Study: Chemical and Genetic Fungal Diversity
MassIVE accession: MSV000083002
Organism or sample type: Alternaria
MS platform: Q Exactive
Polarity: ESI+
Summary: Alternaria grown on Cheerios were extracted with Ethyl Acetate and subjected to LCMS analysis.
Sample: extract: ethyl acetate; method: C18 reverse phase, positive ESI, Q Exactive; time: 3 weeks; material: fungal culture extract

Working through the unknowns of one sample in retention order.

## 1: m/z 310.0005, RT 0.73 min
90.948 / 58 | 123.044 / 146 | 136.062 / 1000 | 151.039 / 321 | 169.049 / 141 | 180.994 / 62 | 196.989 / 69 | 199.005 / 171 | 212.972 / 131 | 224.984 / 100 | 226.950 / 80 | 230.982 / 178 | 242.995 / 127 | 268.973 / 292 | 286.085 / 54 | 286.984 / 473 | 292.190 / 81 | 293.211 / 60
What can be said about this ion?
Probably not a sample metabolite as such: iron adduct ion, FeC11H12NO6+. Confidence 0.67.

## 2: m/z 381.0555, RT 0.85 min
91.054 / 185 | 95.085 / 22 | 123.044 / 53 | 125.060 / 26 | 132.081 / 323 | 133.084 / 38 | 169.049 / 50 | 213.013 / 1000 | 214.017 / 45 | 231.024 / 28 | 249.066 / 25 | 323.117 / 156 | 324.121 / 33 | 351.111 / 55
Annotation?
Fragments with one fitting formula: 169.049 C8H9O4+, 132.081 C9H10N+, 123.044 C7H7O2+, 91.054 C7H7+. No formula scored well. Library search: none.

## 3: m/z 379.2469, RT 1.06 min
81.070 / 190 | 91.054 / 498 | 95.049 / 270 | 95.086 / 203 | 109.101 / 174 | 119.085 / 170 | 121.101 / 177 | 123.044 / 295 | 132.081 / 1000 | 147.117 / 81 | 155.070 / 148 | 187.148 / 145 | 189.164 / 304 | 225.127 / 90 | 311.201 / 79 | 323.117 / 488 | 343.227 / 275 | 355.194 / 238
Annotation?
Likely formula C22H34O5 ([M+H]+, ion C22H35O5+). Class: Prenol lipids. Confidence 0.97.
Annotated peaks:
81.070 = C6H9+
91.054 = C7H7+
95.049 = C6H7O+
95.086 = C7H11+
109.101 = C8H13+
119.085 = C9H11+
123.044 = C7H7O2+
147.117 = C11H15+
155.070 = C8H11O3+
187.148 = C14H19+
189.164 = C14H21+
311.201 = C21H27O2+ loss of CH8O3
343.227 = C22H31O3+ loss of 2 H2O

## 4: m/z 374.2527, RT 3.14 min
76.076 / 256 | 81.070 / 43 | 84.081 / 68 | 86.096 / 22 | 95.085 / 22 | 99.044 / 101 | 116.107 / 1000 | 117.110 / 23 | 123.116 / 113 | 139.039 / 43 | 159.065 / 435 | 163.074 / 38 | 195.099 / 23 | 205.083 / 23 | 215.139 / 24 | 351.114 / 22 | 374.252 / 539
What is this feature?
Tentative composition C19H36NO6+. Confidence 0.51.
Annotated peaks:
76.076 = C3H10NO+
81.070 = C6H9+
84.081 = C5H10N+
99.044 = C5H7O2+
116.107 = C6H14NO+
123.116 = C9H15+
139.039 = C7H7O3+
159.065 = C7H11O4+
374.252 = precursor

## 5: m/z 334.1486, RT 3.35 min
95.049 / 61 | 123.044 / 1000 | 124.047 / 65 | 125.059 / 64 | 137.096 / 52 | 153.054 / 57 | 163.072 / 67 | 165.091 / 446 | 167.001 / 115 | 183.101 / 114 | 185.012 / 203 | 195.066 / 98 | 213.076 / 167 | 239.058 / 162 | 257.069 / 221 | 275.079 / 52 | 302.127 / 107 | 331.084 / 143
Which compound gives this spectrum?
Likely formula C14H20O8 ([M+NH4]+, ion C14H24NO8+). Another ion of the same compound would help confirm this. Confidence 0.86.
Annotated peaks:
95.049 = C6H7O+
123.044 = C7H7O2+
125.059 = C7H9O2+
137.096 = C9H13O+
153.054 = C8H9O3+
165.091 = C10H13O2+
183.101 = C10H15O3+
213.076 = C10H13O5+

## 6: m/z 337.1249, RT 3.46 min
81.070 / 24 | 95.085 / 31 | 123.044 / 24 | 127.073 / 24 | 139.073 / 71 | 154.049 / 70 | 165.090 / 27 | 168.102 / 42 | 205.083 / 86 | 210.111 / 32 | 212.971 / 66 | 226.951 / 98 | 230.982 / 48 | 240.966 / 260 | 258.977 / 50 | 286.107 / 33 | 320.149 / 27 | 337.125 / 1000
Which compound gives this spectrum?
Tentative composition C15H22NaO7+. Another ion of the same compound would help confirm this.

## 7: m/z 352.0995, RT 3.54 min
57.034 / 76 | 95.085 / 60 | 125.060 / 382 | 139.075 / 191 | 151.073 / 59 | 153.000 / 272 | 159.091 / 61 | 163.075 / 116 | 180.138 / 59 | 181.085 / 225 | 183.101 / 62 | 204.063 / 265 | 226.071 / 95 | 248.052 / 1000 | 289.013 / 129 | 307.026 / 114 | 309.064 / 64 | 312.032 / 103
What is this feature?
Fragments with one fitting formula: 159.091 C10H11N2+, 125.060 C7H9O2+, 95.085 C7H11+, 57.034 C3H5O+. Formula candidates: C14H19NNaO8+ (score 0.25, explains 66%); C20H18NO3S+ (score 0.23, explains 62%). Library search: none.

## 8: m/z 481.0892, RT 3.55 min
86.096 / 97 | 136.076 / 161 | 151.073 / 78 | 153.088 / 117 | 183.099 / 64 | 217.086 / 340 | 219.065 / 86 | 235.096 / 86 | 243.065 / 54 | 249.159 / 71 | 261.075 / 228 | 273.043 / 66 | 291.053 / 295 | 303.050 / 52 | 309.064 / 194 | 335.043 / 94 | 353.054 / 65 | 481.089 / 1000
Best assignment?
Fragments with one fitting formula: 136.076 C8H10NO+, 86.096 C5H12N+. No formula scored well. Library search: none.

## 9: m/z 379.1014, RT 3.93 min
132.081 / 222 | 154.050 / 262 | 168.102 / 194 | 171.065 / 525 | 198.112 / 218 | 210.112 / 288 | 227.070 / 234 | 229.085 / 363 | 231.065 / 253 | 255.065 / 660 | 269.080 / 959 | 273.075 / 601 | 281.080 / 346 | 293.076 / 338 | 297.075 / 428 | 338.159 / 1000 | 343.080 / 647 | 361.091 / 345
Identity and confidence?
Likely formula C18H18O9 ([M+H]+, ion C18H19O9+). Confidence 0.94.
Annotated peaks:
171.065 = C8H11O4+
227.070 = C14H11O3+
229.085 = C14H13O3+
231.065 = C13H11O4+
255.065 = C15H11O4+
269.080 = C16H13O4+
273.075 = C15H13O5+
281.080 = C17H13O4+ loss of CH6O5
297.075 = C17H13O5+ loss of CH6O4
343.080 = C18H15O7+ loss of 2 H2O
361.091 = C18H17O8+ loss of H2O
Possible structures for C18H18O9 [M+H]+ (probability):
Alternatain C, COc1cc(O)c2c(c1)C1=CC3OC(O)(C(=O)O)CC3(O)CC1(C)OC2=O, p=38%
other, p=62%

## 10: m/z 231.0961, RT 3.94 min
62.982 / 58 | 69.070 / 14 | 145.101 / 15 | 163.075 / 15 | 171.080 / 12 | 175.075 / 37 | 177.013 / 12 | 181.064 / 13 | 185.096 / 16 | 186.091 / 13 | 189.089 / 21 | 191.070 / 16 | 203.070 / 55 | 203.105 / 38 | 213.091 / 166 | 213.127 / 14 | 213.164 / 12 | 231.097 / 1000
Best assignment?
Fragments with one fitting formula: 145.101 C11H13+, 69.070 C5H9+. No formula scored well. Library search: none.

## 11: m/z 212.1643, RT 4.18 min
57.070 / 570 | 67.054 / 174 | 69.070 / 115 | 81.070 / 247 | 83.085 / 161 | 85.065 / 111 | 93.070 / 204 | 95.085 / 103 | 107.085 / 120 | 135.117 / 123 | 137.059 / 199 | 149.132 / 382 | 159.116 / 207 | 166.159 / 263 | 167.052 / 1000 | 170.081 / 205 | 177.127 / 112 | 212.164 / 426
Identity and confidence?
The ion is C12H22NO2+. Confidence 1.00.
Annotated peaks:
57.070 = C4H9+
67.054 = C5H7+
69.070 = C5H9+
81.070 = C6H9+
83.085 = C6H11+
85.065 = C5H9O+
93.070 = C7H9+
95.085 = C7H11+
107.085 = C8H11+
135.117 = C10H15+ loss of C2H7NO2
149.132 = C11H17+ loss of CH5NO2
159.116 = C12H15+ loss of 2 H2O + NH3
166.159 = C11H20N+ loss of CH2O2
177.127 = C12H17O+ loss of H2O + NH3
212.164 = precursor

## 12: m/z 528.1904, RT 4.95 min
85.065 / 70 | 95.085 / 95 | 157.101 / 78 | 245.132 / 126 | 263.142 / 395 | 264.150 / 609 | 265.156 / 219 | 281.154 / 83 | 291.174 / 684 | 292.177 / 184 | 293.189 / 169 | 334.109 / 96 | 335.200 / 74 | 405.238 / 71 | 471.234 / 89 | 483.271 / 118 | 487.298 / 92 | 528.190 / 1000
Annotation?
Tentative composition C29H24FN7NaO+.

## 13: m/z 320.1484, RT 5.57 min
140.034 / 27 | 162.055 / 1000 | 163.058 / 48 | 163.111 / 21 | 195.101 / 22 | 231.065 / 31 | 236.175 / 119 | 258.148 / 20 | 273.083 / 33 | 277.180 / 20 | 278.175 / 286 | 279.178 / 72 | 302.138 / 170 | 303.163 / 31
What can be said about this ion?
Tentative composition C17H22NO5+. Confidence 0.83.
Annotated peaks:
162.055 = C9H8NO2+
302.138 = C17H20NO4+ loss of H2O

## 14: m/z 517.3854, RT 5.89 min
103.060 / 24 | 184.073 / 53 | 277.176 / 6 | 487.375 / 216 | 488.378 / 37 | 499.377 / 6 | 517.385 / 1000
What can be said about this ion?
Tentative composition C30H54NaO5+. This scan alone may not settle the call. Confidence 0.85.
Annotated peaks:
184.073 = C9H12O4+•
487.375 = C29H52NaO4+ loss of CH2O
517.385 = precursor
Possible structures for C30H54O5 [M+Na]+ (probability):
CC(=CCCC=C(C)CCC(O)C1(C)CCC(C(C)(C)O)O1)CCC=C(C)CCC(O)C(C)(C)O, p=8%
CC(C)(O)CCCC(C)(O)C1CCC2(C)C1C(O)CC1C3(C)CCC(O)C(C)(C)C3C(O)CC12C, p=3%
other, p=89%

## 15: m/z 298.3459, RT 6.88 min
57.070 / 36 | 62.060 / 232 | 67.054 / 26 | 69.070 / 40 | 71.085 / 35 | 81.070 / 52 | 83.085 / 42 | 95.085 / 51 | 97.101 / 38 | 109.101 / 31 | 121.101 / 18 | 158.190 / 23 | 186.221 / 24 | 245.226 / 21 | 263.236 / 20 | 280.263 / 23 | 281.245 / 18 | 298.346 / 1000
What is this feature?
Fragments with one fitting formula: 158.190 C10H24N+, 97.101 C7H13+, 95.085 C7H11+, 83.085 C6H11+, 81.070 C6H9+, 71.085 C5H11+, 69.070 C5H9+, 67.054 C5H7+, 62.060 C2H8NO+, 57.070 C4H9+. No formula scored well. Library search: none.
